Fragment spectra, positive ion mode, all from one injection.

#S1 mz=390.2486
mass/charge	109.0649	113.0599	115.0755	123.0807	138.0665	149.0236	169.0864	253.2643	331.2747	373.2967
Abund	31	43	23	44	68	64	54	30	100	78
annotation	C7H9O+	C6H9O2+	C6H11O2+	C8H11O+	-	C8H5O3+	C9H13O3+	-	-	-
What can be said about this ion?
C19H36NO7+; most likely C19H32O7 as [M+NH4]+. No structure assigned. A better scan would help confirm this. tR 6.9 min.

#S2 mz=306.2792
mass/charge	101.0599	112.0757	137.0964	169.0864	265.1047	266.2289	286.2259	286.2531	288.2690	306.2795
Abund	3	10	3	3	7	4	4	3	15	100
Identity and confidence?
Ion formula C20H36NO+; adduct and structure open. tR 6.9 min.

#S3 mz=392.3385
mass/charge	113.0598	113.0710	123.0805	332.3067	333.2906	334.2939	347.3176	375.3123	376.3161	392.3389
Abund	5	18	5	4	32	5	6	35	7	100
annotation	-	C5H9N2O+	C8H11O+	C21H38N3+ (loss of CH4N2O)	C21H37N2O+ (loss of CH5N3)	-	C21H39N4+ (loss of CH3NO)	C22H39N4O+ (loss of NH3)	-	C22H42N5O+ precursor
Which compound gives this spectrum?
Ion formula probably C22H42N5O+. tR 6.9 min.

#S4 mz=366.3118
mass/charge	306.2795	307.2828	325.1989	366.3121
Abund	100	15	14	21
annotation	C20H36NO+ (loss of CH4N2O)	-	-	C21H40N3O2+ precursor
What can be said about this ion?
C21H40N3O2+; most likely C21H39N3O2 as [M+H]+. No structure assigned. tR 7.0 min.
Chance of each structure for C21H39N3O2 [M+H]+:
- 8% C=C(CCC(C)C)C1CCC(C)(O)C2CCC(O)(CCNC(=N)N)C2C1 (in silico)
- 3% 2-[2-(carbamoylamino)ethenyl]octadec-9-enamide, CCCCCCCCC=CCCCCCCC(C=CNC(N)=O)C(N)=O
- 89% something else

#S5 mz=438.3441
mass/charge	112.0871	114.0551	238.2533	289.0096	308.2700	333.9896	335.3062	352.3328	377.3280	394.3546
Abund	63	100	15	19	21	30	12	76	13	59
annotation	C5H10N3+	C5H8NO2+	C16H32N+	-	C18H34N3O+ (loss of C5H10N2O2)	-	C21H39N2O+ (loss of C2H5N3O2)	C21H42N3O+ (loss of C2H2N2O2)	C22H41N4O+ (loss of CH3NO2)	C22H44N5O+ (loss of CO2)
What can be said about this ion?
Ion formula probably C23H44N5O3+. tR 7.0 min.

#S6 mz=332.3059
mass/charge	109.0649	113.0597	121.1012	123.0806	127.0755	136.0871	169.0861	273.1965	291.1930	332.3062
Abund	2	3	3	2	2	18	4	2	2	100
annotation	-	-	C9H13+	-	-	C7H10N3+ (loss of C14H28)	-	-	-	C21H38N3+ precursor
Identity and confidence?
Ion formula probably C21H38N3+. Another ion of the same compound would help confirm this. tR 7.0 min.

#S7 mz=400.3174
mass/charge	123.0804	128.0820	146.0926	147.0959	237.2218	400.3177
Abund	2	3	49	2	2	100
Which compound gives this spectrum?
Small ions: 146.0926 C5H12N3O2+, 128.0820 C5H10N3O+. Ranked ion formulas (unconfirmed): C21H42N3O4+ 0.48. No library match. tR 7.0 min.

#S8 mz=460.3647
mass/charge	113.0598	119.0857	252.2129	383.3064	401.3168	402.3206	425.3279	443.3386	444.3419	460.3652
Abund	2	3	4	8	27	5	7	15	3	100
annotation	C6H9O2+	C9H11+	-	C25H39N2O+ (loss of CH7N3O)	C25H41N2O2+ (loss of CH5N3)	-	C26H41N4O+ (loss of H2O + NH3)	C26H43N4O2+ (loss of NH3)	-	C26H46N5O2+ precursor
Which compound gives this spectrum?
Ion formula probably C26H46N5O2+. tR 7.0 min.

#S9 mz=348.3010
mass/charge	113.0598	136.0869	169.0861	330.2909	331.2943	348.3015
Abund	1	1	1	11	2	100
annotation	-	C7H10N3+	-	C21H36N3+ (loss of H2O)	-	C21H38N3O+ precursor
What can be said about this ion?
C21H38N3O+; most likely C21H37N3O as [M+H]+. No structure assigned. tR 7.0 min.

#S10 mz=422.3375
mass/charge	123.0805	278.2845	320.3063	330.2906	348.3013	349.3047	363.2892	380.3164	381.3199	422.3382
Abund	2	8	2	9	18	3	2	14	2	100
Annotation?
Ranked ion formulas (unconfirmed): C24H44N3O3+ 0.53. Top candidate: [M+H]+ of C24H43N3O3. Assuming C24H44N3O3+: fragments: 380.3164 C23H42NO3+, 363.2892 C23H39O3+, 348.3013 C21H38N3O+, 330.2906 C21H36N3+, 320.3063 C20H38N3+, 278.2845 C19H36N+, 123.0805 C8H11O+. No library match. tR 7.1 min.

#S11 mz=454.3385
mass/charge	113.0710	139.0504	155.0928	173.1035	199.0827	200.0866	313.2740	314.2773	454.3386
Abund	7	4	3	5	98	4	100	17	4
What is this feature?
Small ions: 173.1035 C6H13N4O2+, 113.0710 C5H9N2O+. Ranked ion formulas (unconfirmed): C23H44N5O4+ 0.21. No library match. tR 7.1 min.

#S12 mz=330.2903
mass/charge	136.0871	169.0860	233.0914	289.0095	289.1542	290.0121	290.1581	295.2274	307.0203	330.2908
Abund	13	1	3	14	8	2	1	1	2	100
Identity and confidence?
Ion formula probably C21H36N3+. Another ion of the same compound would help confirm this. tR 7.2 min.

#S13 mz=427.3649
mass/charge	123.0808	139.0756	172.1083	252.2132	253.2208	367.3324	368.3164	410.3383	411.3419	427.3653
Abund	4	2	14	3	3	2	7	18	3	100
annotation	C8H11O+	C8H11O2+	C7H14N3O2+	-	-	C22H43N2O2+ (loss of CH4N2O)	C22H42NO3+ (loss of CH5N3)	C23H44N3O3+ (loss of NH3)	-	C23H47N4O3+ precursor
What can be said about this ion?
C23H47N4O3+; most likely C23H46N4O3 as [M+H]+. No structure assigned. A better scan would help confirm this. tR 7.2 min.

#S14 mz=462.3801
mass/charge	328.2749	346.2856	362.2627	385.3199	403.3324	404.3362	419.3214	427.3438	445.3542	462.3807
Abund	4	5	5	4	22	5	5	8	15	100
annotation	C21H34N3+ (loss of C5H14N2O2)	C21H36N3O+ (loss of C5H12N2O)	-	C23H39N5+•	C25H43N2O2+ (loss of CH5N3)	-	-	C26H43N4O+ (loss of H2O + NH3)	C26H45N4O2+ (loss of NH3)	C26H48N5O2+ precursor
Which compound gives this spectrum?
C26H48N5O2+; most likely C26H47N5O2 as [M+H]+. No structure assigned. tR 7.3 min.
Chance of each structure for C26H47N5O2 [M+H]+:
- 5% CCCCCCCCC(CCCCC)CCC(NC1=NC=CC1)C(=CC(=O)O)CN=C(N)N
- 5% CCCCCCCCC(CCC(C)C)CCC(NC1=NC=CC1)C(=CC(=O)O)CN=C(N)N
- 90% something else

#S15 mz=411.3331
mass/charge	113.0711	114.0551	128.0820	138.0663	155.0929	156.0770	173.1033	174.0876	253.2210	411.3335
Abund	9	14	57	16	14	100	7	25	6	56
annotation	C5H9N2O+	C5H8NO2+	C5H10N3O+	C6H8N3O+	C6H11N4O+	C6H10N3O2+	C6H13N4O2+	C6H12N3O3+	-	C22H43N4O3+ precursor
Identity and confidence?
Ion formula probably C22H43N4O3+. tR 7.3 min.

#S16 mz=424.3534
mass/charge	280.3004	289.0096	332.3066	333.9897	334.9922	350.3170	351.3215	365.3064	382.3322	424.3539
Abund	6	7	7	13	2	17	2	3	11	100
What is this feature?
No confident formula. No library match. tR 7.3 min.

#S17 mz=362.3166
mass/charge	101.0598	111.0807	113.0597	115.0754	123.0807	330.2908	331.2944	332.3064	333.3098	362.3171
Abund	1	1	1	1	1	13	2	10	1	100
annotation	-	C7H11O+	-	-	C8H11O+	C21H36N3+ (loss of CH4O)	-	C21H38N3+ (loss of CH2O)	-	C22H40N3O+ precursor
Identity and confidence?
Ion formula probably C22H40N3O+. tR 7.4 min.

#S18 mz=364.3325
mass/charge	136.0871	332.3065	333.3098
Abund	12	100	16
annotation	C7H10N3+	C21H38N3+ (loss of CH4O)	-
Annotation?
Ion formula probably C22H42N3O+. tR 7.4 min.

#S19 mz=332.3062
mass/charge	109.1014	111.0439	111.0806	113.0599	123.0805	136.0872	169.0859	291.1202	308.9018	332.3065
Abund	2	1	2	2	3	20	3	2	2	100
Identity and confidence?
Small ions: 136.0872 C7H10N3+, 123.0805 C8H11O+, 113.0599 C6H9O2+, 111.0806 C7H11O+, 111.0439 C6H7O2+, 109.1014 C8H13+. No confident formula. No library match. tR 7.5 min.

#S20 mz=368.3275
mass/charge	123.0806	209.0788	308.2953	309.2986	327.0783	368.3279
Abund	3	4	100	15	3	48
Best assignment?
Ranked ion formulas (unconfirmed): C21H42N3O2+ 0.22. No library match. tR 7.5 min.

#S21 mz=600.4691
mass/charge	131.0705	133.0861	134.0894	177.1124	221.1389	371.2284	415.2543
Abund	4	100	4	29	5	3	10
annotation	C6H11O3+	C6H13O3+	-	C8H17O4+	C10H21O5+	-	C18H39O10+ (loss of C12H27N)
What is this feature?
Likely Polidocanol, CCCCCCCCCCCCOCCOCCOCCOCCOCCOCCOCCOCCOCCO or a close isomer (C30H62O10, [M+NH4]+). tR 7.7 min.
Chance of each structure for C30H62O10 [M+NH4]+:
- 76% Polidocanol, CCCCCCCCCCCCOCCOCCOCCOCCOCCOCCOCCOCCOCCO
- 24% something else

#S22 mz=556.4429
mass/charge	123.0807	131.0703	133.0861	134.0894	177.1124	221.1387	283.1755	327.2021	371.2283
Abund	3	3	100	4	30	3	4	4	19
annotation	-	-	C6H13O3+	-	C8H17O4+	-	C12H27O7+	-	C16H35O9+ (loss of C12H27N)
What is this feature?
Tentatively Octaethylene glycol monododecyl ether, CCCCCCCCCCCCOCCOCCOCCOCCOCCOCCOCCOCCO or a related isomer (C28H58O9, [M+NH4]+). tR 7.8 min.
Chance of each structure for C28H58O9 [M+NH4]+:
- 68% Octaethylene glycol monododecyl ether, CCCCCCCCCCCCOCCOCCOCCOCCOCCOCCOCCOCCO
- 32% something else

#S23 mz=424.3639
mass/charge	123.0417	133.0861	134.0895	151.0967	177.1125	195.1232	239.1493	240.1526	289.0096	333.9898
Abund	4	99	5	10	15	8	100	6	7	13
annotation	-	-	-	C6H15O4+	-	C8H19O5+	C10H23O6+ (loss of C12H27N)	-	-	-
Best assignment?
Likely Laureth-5, CCCCCCCCCCCCOCCOCCOCCOCCOCCO or a close isomer (C22H46O6, [M+NH4]+). tR 7.8 min.
Chance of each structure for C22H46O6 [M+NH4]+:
- 44% Laureth-5, CCCCCCCCCCCCOCCOCCOCCOCCOCCO
- 17% CCCCCCCCCCC(C)OCCOCCOCCOCCOCCO
- 4% CCCCCCCCCC(CC)OCCOCCOCCOCCOCCO
- 3% CCCCCCCC(CCCC)OCCOCCOCCOCCOCCO
- 32% something else

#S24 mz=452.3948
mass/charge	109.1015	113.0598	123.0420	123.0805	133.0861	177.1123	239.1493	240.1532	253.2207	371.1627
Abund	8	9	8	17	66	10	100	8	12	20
annotation	C8H13+	C6H9O2+	-	C8H11O+	-	-	C10H23O6+	-	-	-
Best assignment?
C24H54NO6+; most likely C24H50O6 as [M+NH4]+. No structure assigned. tR 7.8 min.
Chance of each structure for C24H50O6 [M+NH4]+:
- 30% CCCCCCCCCCCCCCOCCOCCOCCOCCOCCO
- 5% CCCCCCCCCCCCC(C)OCCOCCOCCOCCOCCO (in silico)
- 65% something else

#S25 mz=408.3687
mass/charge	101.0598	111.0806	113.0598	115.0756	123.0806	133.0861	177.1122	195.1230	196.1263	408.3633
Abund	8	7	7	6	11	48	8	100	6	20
annotation	C5H9O2+	C7H11O+	C6H9O2+	C6H11O2+	C8H11O+	-	-	C8H19O5+	-	-
What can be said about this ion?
Tentatively 2-[2-[2-(2-tetradecoxyethoxy)ethoxy]ethoxy]ethanol, CCCCCCCCCCCCCCOCCOCCOCCOCCO or a related isomer (C22H46O5, [M+NH4]+). tR 7.8 min.
Chance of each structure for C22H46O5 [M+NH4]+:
- 69% 2-[2-[2-(2-tetradecoxyethoxy)ethoxy]ethoxy]ethanol, CCCCCCCCCCCCCCOCCOCCOCCOCCO
- 31% something else

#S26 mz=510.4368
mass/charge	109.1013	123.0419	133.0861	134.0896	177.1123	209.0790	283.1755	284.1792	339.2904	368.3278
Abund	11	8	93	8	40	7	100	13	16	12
annotation	C8H13+	-	-	-	-	-	C12H27O7+	-	-	-
Best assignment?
C27H60NO7+; most likely C27H56O7 as [M+NH4]+. No structure assigned. tR 8.0 min.
Chance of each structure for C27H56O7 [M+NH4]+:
- 33% CCCCCCCCCCCCCCCOCCOCCOCCOCCOCCOCCO
- 6% CCCCCCCCCCCCCC(C)OCCOCCOCCOCCOCCOCCO (in silico)
- 61% something else

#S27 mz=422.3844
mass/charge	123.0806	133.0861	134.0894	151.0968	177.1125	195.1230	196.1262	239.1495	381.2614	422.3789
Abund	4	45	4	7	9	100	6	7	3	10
annotation	-	-	-	C6H15O4+	-	C8H19O5+	-	-	-	-
What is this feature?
C23H52NO5+; most likely C23H48O5 as [M+NH4]+. No structure assigned. Likely class: Organooxygen compounds. tR 8.0 min.
Chance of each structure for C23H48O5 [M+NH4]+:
- 48% 2-[2-[2-(2-pentadecoxyethoxy)ethoxy]ethoxy]ethanol, CCCCCCCCCCCCCCCOCCOCCOCCOCCO
- 52% something else

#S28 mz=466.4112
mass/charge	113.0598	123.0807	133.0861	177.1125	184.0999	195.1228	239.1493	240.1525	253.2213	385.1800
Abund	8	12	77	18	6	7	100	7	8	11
annotation	C6H9O2+	C8H11O+	-	-	-	C8H19O5+	C10H23O6+	-	-	-
Which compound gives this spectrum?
Ion formula probably C25H56NO6+. tR 8.1 min.
Chance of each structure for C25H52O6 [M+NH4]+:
- 22% CCCCCCCCCCCCCCCOCCOCCOCCOCCOCCO
- 3% CCCCCCCCCCCCCC(C)OCCOCCOCCOCCOCCO (in silico)
- 75% something else

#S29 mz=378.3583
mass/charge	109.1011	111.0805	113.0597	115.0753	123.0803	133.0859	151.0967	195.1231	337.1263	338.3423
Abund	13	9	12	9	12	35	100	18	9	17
annotation	C8H13+	C7H11O+	C6H9O2+	C6H11O2+	C8H11O+	-	C6H15O4+	-	-	-
What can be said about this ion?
Tentatively 2-[2-(2-pentadecoxyethoxy)ethoxy]ethanol, CCCCCCCCCCCCCCCOCCOCCOCCO or a related isomer (C21H44O4, [M+NH4]+). tR 8.1 min.
Chance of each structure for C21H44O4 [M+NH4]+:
- 54% 2-[2-(2-pentadecoxyethoxy)ethoxy]ethanol, CCCCCCCCCCCCCCCOCCOCCOCCO
- 46% something else

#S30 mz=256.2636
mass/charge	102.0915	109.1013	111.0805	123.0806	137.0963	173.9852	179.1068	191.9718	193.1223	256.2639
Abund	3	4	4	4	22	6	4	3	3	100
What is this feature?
Ion formula C16H34NO+; adduct and structure open. Possibly formed in the source. tR 8.1 min.

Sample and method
Organism or sample type: Flavobacterium sp. GV069
Mass spectrometer: Q Exactive
Run details: extract: methanol-water (1:1); method: C18 reverse phase, positive mode, Q Exactive; strain: Flavobacterium sp. GV069; medium: R2A; material: culture supernatant
Data set: Populus trees 153 microbial isolates
